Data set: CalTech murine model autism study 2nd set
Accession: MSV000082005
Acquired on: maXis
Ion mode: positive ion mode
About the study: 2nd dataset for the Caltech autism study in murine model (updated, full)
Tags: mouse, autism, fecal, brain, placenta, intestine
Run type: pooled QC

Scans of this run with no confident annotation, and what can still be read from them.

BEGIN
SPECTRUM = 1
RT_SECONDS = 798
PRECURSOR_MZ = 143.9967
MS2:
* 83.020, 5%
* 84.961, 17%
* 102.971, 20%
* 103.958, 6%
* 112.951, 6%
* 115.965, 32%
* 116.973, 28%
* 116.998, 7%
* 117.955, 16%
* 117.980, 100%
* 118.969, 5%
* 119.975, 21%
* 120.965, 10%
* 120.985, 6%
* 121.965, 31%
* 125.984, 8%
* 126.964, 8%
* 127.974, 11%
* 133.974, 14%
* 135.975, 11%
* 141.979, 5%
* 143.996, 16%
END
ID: Reads as inorganic or metal-containing ion.

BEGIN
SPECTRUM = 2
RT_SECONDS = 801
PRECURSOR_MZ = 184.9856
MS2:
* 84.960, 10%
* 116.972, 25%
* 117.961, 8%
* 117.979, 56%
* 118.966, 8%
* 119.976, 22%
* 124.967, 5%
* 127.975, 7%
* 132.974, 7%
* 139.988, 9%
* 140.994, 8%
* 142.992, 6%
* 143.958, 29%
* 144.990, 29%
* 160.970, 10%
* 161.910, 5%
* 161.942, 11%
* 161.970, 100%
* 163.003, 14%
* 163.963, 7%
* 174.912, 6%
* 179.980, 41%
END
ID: Reads as inorganic or metal-containing ion.

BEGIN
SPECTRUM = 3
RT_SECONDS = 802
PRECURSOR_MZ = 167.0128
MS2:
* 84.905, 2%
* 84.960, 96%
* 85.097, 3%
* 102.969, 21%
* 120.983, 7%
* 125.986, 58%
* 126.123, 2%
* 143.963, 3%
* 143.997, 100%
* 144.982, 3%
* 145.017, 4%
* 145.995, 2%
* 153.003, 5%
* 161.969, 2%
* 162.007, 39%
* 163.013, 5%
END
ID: Reads as inorganic or metal-containing ion.

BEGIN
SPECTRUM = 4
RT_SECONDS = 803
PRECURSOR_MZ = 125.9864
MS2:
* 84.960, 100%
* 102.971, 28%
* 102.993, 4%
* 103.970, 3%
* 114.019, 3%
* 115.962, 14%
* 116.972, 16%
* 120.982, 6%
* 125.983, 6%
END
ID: Reads as inorganic or metal-containing ion.

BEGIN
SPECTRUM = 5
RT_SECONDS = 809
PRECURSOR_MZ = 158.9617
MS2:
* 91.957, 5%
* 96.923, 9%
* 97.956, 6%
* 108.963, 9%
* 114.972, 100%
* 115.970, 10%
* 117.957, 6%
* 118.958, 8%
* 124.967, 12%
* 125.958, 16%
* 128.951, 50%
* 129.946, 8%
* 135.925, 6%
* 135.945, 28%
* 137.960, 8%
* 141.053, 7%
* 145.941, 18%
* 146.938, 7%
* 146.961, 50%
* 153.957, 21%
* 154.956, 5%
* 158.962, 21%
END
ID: Reads as inorganic or metal-containing ion.

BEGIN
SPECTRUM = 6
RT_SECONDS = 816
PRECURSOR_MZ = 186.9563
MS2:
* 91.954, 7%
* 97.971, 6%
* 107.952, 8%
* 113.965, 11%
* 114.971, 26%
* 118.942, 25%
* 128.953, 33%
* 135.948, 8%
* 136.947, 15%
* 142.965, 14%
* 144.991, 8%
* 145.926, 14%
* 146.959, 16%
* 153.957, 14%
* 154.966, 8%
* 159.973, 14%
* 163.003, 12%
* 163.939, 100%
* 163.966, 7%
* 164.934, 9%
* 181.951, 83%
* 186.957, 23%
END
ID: Reads as inorganic or metal-containing ion.

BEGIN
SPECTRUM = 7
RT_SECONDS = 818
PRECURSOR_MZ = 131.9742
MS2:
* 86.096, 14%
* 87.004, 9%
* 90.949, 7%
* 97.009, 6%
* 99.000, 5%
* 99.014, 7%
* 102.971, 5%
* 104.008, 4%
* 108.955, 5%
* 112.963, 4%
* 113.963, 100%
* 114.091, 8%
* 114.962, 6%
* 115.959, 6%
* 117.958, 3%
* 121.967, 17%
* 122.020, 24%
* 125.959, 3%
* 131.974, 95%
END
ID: Reads as inorganic or metal-containing ion.

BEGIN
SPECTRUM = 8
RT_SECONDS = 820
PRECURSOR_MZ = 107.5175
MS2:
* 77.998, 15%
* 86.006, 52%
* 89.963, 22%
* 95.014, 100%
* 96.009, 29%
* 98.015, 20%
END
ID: No confident formula. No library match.

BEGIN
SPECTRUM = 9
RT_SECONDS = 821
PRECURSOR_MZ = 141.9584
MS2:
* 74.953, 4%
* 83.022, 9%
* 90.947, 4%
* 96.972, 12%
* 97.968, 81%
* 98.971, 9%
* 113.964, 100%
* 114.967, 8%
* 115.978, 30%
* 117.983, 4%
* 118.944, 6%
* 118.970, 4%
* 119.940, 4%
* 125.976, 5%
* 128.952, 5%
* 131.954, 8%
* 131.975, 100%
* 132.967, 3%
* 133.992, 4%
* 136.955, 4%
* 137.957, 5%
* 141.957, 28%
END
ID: Reads as inorganic or metal-containing ion.

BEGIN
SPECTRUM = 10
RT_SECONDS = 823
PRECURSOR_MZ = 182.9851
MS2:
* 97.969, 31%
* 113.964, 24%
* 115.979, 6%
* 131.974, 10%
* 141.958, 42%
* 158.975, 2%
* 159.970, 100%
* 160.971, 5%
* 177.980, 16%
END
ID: Reads as inorganic or metal-containing ion.

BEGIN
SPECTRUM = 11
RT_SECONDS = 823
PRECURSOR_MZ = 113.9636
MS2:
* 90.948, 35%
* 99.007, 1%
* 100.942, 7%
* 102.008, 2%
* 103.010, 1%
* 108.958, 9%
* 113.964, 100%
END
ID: Reads as inorganic or metal-containing ion.

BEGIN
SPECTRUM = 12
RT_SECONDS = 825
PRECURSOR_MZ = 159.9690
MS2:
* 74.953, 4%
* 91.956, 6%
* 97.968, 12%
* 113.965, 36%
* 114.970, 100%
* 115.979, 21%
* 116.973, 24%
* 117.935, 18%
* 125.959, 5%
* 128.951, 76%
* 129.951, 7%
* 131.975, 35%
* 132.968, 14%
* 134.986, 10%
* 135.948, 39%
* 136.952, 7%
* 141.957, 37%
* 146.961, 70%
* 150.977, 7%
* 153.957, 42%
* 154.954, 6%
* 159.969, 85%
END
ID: Reads as inorganic or metal-containing ion.

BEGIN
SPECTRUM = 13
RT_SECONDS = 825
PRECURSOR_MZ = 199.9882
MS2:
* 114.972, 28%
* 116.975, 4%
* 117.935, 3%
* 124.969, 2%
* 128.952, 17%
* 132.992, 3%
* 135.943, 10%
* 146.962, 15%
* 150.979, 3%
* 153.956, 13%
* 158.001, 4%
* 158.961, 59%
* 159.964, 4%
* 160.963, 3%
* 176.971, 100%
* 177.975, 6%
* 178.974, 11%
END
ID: Reads as inorganic or metal-containing ion.

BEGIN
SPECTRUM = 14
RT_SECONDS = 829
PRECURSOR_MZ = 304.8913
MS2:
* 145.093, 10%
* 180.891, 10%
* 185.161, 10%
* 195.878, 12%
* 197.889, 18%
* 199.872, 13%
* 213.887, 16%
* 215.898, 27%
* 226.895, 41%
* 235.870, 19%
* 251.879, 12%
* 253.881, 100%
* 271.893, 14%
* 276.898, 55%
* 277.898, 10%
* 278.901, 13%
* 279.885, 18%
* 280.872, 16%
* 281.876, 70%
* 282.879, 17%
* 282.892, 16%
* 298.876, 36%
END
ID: Reads as inorganic or metal-containing ion. This scan alone may not settle the call.

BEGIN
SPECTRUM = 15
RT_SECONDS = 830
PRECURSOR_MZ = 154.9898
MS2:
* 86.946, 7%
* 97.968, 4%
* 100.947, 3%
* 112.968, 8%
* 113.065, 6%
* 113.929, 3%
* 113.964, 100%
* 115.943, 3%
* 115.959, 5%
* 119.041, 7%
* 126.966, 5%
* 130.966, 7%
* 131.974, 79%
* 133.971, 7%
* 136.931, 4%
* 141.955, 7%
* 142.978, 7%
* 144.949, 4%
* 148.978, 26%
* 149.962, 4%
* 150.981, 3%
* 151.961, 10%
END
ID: Reads as inorganic or metal-containing ion. This scan alone may not settle the call.

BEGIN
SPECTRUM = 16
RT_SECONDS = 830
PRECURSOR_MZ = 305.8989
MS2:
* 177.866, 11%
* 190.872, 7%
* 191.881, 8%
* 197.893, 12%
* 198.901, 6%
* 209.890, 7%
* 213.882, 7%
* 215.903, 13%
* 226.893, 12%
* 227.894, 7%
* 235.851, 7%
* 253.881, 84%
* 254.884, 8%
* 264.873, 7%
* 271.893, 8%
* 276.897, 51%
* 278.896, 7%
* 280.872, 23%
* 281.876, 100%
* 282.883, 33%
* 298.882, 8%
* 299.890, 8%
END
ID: Reads as inorganic or metal-containing ion.

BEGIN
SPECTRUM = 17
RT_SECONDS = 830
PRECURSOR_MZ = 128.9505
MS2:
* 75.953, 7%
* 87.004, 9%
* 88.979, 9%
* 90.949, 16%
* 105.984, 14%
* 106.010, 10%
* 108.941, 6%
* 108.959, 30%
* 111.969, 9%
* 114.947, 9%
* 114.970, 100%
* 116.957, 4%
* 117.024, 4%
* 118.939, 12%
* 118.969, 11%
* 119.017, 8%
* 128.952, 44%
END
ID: Tentative composition C2H3Cl2O2+. This scan alone may not settle the call. Some main peaks are unassigned, so the spectrum may be mixed.

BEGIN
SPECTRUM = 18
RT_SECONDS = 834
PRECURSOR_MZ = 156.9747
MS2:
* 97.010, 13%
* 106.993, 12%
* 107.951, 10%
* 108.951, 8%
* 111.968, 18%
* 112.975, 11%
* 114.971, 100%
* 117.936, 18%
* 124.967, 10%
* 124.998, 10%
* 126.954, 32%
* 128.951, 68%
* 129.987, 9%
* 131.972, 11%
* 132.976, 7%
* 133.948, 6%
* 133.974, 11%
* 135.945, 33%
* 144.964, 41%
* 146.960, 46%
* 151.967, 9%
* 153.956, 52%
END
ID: Reads as inorganic or metal-containing ion.

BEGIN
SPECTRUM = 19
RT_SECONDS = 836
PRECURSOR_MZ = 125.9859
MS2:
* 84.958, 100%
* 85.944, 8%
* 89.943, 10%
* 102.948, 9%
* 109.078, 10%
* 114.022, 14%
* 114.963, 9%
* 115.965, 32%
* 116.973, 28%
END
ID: Reads as inorganic or metal-containing ion.

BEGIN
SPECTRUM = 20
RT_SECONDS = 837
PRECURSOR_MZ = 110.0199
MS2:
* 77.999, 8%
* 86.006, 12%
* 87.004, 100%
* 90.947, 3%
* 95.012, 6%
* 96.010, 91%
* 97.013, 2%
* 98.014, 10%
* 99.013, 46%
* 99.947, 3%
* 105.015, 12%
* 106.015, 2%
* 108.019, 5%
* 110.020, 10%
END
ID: Reads as magnesium adduct ion (MgC2H7O2Na+). This scan alone may not settle the call.

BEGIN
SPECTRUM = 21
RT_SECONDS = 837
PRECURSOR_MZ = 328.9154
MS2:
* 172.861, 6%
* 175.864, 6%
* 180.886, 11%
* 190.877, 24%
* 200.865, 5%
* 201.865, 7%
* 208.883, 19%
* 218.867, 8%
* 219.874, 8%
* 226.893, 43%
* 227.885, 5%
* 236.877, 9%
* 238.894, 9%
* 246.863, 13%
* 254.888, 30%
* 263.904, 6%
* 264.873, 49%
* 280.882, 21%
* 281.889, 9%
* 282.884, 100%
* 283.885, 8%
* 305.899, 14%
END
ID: Reads as inorganic or metal-containing ion.

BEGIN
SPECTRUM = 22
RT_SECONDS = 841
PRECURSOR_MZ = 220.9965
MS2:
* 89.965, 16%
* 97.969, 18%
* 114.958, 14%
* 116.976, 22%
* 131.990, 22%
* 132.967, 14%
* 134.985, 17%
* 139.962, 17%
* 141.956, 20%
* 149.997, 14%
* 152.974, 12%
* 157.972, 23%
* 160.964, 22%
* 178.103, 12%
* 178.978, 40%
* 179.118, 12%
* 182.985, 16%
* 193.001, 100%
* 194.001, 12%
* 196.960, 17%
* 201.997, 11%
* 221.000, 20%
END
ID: Tentative composition C5H6FN4OS2+. This scan alone may not settle the call. Some main peaks are unassigned, so the spectrum may be mixed.
